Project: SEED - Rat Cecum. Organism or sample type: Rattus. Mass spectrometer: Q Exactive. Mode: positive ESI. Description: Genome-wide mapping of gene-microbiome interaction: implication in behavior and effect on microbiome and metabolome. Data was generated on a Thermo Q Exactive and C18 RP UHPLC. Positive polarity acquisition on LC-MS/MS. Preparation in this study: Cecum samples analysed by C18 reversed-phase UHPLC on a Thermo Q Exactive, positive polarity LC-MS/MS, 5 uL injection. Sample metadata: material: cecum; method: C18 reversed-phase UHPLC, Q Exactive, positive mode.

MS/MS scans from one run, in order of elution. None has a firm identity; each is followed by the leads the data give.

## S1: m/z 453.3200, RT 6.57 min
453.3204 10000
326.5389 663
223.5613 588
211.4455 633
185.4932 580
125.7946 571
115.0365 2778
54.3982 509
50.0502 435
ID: Tentative composition C24H46NaO6+. A better scan would help confirm this.

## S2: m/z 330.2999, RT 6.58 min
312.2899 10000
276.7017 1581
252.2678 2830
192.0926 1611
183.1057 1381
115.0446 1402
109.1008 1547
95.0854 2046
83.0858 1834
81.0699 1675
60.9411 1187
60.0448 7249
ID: Ion C19H40NO3+, likely [M+H]+ of C19H39NO3; structure open. Estimated probability 0.94.
Annotated peaks: m/z 60.0448 C2H6NO+ | m/z 81.0699 C6H9+ | m/z 83.0858 C6H11+ | m/z 95.0854 C7H11+ | m/z 109.1008 C8H13+ | m/z 252.2678 C17H34N+ loss of C2H6O3 | m/z 312.2899 C19H38NO2+ loss of H2O

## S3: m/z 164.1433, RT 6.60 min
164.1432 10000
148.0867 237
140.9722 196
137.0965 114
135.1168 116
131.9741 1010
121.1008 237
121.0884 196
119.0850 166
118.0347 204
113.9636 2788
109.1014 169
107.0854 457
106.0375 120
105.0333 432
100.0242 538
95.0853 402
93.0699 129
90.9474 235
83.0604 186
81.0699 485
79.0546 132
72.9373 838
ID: Reads as inorganic or metal-containing ion. A better scan would help confirm this. Estimated probability 0.78.

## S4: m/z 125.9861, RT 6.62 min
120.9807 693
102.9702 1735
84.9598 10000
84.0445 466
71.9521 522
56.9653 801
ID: Probably not a sample metabolite as such: calcium adduct ion, CaC3H4NO2+. Estimated probability 0.65.

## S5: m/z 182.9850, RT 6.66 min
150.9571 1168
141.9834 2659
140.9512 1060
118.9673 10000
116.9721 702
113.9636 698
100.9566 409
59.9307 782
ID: Reads as inorganic or metal-containing ion. Estimated probability 0.80.

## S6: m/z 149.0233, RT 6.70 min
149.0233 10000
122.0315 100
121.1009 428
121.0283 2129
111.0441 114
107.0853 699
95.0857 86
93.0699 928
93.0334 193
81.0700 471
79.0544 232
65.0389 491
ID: Ion formula C8H5O3+; adduct and structure open.

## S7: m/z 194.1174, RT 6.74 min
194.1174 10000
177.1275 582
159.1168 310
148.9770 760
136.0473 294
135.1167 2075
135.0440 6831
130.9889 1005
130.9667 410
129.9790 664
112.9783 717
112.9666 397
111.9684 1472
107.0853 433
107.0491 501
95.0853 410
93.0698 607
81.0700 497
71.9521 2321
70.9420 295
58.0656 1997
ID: Ion C11H16NO2+, likely [M]+ of C11H16NO2; structure open. Estimated probability 0.78.
Structure candidates for C11H16NO2 [M]+, most likely first: (4-carboxyphenyl)methyl-trimethylazanium, C[N+](C)(C)Cc1ccc(C(=O)O)cc1 (0.48) | (3-carboxyphenyl)methyl-trimethylazanium, C[N+](C)(C)Cc1cccc(C(=O)O)c1 (0.03) | none of these (0.49)
Annotated peaks: m/z 58.0656 C3H8N+ | m/z 81.0700 C6H9+ | m/z 93.0698 C7H9+ | m/z 95.0853 C7H11+ loss of C4H5NO2 | m/z 107.0491 C7H7O+ loss of C4H9NO | m/z 107.0853 C8H11+ loss of C3H5NO2 | m/z 135.0440 C8H7O2+ loss of C3H9N | m/z 135.1167 C10H15+ loss of CHNO2 | m/z 194.1174 C11H16NO2+ (precursor)

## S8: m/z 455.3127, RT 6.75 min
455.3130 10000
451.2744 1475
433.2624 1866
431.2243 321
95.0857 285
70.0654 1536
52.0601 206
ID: By mass alone: 95.0857 C7H11+, 70.0654 C4H8N+.
